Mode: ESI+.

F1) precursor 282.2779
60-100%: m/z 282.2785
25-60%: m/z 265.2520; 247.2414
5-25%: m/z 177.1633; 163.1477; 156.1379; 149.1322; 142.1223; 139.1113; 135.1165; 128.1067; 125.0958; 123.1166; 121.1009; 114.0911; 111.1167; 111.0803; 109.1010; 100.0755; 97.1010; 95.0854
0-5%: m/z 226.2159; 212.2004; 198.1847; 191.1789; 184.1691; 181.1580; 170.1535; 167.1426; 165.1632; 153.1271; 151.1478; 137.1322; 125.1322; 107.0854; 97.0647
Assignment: Tentatively the lipid FA 18:1 amide (C18H35NO, [M+H]+). RT 2226 s.
Peak assignments: 282.2785: precursor; 265.2520: C18H33O+; 247.2414: C18H31+; 226.2159: C14H28NO+; 212.2004: C13H26NO+; 198.1847: C12H24NO+; 184.1691: C11H22NO+; 181.1580: C12H21O+; 170.1535: C10H20NO+; 167.1426: C11H19O+; 165.1632: C12H21+; 156.1379: C9H18NO+; 153.1271: C10H17O+; 151.1478: C11H19+; 149.1322: C11H17+; 142.1223: C8H16NO+; 139.1113: C9H15O+; 137.1322: C10H17+; 135.1165: C10H15+; 128.1067: C7H14NO+; 125.1322: C9H17+; 125.0958: C8H13O+; 123.1166: C9H15+; 121.1009: C9H13+; 114.0911: C6H12NO+; 111.1167: C8H15+; 111.0803: C7H11O+; 109.1010: C8H13+; 107.0854: C8H11+; 100.0755: C5H10NO+; 97.1010: C7H13+; 97.0647: C6H9O+; 95.0854: C7H11+

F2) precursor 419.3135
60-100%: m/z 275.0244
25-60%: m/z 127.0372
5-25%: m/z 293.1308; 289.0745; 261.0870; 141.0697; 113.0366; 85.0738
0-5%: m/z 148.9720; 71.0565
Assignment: Tentative composition C26H43O4+. Another ion of the same compound would help confirm this. Much of the strong signal is not assigned to this ion. RT 2228 s.

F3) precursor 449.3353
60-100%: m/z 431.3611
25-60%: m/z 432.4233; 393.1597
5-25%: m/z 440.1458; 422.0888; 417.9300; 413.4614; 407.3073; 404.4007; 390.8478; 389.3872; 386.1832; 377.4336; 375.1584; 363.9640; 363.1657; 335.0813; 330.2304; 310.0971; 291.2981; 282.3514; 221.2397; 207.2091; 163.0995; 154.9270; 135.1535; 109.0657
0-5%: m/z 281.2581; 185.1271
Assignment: Tentative composition C26H45N2O4+. This scan alone may not settle the call. Much of the strong signal is not assigned to this ion. RT 2239 s.

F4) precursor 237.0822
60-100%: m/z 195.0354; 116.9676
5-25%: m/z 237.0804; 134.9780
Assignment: Reads as calcium adduct ion (CaC8H21O3S+). RT 2239 s.

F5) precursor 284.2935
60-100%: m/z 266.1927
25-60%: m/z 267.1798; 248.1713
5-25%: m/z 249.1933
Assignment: Tentative composition C18H38NO+. Much of the strong signal is not assigned to this ion. RT 2242 s.

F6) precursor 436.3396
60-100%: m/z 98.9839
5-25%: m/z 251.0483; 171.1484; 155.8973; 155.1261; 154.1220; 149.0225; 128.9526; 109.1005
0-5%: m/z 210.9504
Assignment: Tentative composition C26H46NO4+. This scan alone may not settle the call. Much of the strong signal is not assigned to this ion. RT 2245 s.

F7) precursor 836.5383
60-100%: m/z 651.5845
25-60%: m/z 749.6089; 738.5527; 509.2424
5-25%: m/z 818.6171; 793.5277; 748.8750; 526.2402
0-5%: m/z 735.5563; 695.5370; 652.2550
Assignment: C46H79NO10P+; most likely C46H78NO10P as [M+H]+. No structure assigned. This scan alone may not settle the call. RT 2247 s.
Peak assignments: 695.5370: C41H76O6P+

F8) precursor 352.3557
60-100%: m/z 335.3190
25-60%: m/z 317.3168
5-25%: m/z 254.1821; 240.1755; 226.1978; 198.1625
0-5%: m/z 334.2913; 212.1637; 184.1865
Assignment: Tentative composition C23H46NO+. RT 2256 s.

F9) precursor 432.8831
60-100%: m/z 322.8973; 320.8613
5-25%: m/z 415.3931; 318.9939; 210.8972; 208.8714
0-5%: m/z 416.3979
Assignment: Likely inorganic or metal-containing ion. RT 2265 s.

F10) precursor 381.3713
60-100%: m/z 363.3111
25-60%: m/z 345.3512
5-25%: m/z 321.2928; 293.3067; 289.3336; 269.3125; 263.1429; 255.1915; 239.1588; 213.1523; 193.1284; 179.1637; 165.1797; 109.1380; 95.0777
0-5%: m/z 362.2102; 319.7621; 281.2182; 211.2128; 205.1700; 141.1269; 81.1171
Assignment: Tentative composition C25H49O2+. This scan alone may not settle the call. RT 2268 s.

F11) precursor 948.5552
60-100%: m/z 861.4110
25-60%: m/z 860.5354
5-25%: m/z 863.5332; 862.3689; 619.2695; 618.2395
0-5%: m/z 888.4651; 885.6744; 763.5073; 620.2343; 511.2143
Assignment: Tentative composition C51H83NO13P+. RT 2274 s.

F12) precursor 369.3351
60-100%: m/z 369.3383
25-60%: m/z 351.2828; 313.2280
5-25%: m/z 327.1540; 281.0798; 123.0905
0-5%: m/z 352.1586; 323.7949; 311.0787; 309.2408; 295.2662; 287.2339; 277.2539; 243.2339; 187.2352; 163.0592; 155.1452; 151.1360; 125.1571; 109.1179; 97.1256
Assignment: The ion is C23H45O3+. This scan alone may not settle the call. RT 2282 s.

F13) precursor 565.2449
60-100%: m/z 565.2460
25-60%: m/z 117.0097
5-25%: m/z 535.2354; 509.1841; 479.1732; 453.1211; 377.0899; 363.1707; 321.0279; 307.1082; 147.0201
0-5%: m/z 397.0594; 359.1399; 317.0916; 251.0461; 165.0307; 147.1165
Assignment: Neutral losses: CH2O to 535.2354, C4H8 to 509.1841. By mass alone: 147.1165 C11H15+. Ranked ion formulas (unconfirmed): C29H43O7P2+, score 0.15. RT 2289 s.

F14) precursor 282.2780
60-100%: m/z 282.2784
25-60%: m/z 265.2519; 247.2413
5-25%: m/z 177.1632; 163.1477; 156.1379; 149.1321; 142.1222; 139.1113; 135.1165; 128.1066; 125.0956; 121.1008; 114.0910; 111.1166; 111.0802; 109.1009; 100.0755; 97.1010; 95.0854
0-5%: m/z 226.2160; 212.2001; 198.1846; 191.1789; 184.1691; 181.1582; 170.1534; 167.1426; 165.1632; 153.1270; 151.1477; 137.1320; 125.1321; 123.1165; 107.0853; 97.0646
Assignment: Tentatively the lipid FA 18:1 amide (C18H35NO, [M+H]+). RT 2291 s.
Peak assignments: 282.2784: precursor; 265.2519: C18H33O+; 247.2413: C18H31+; 226.2160: C14H28NO+; 212.2001: C13H26NO+; 198.1846: C12H24NO+; 184.1691: C11H22NO+; 181.1582: C12H21O+; 170.1534: C10H20NO+; 167.1426: C11H19O+; 165.1632: C12H21+; 156.1379: C9H18NO+; 153.1270: C10H17O+; 151.1477: C11H19+; 149.1321: C11H17+; 142.1222: C8H16NO+; 139.1113: C9H15O+; 137.1320: C10H17+; 135.1165: C10H15+; 128.1066: C7H14NO+; 125.1321: C9H17+; 125.0956: C8H13O+; 123.1165: C9H15+; 121.1008: C9H13+; 114.0910: C6H12NO+; 111.1166: C8H15+; 111.0802: C7H11O+; 109.1009: C8H13+; 107.0853: C8H11+; 100.0755: C5H10NO+; 97.1010: C7H13+; 97.0646: C6H9O+; 95.0854: C7H11+

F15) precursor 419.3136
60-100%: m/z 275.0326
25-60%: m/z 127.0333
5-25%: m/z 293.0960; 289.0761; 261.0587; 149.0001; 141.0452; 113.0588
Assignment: The ion is C26H43O4+. This scan alone may not settle the call. Much of the strong signal is not assigned to this ion. RT 2292 s.

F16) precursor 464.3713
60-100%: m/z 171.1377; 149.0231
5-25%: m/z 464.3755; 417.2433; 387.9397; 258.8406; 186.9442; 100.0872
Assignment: Tentative composition C28H50NO4+. Likely class: Benzene and substituted derivatives. RT 2293 s.
Structure candidates for C28H46O4 [M+NH4]+, most likely first: 21% Didecyl phthalate, CCCCCCCCCCOC(=O)c1ccccc1C(=O)OCCCCCCCCCC; 79% other
Peak assignments: 464.3755: precursor; 171.1377: C10H19O2+; 149.0231: C8H5O3+

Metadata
Sample origin: Mus musculus
Instrument: LTQ Orbitrap Velos
Treatment: mock (PBS)
Method: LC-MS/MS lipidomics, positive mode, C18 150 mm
Material: brain cortex
Time: 4 days
Extract: MPLEx chloroform/methanol, lipid phase
Strain: C57BL/6J
Data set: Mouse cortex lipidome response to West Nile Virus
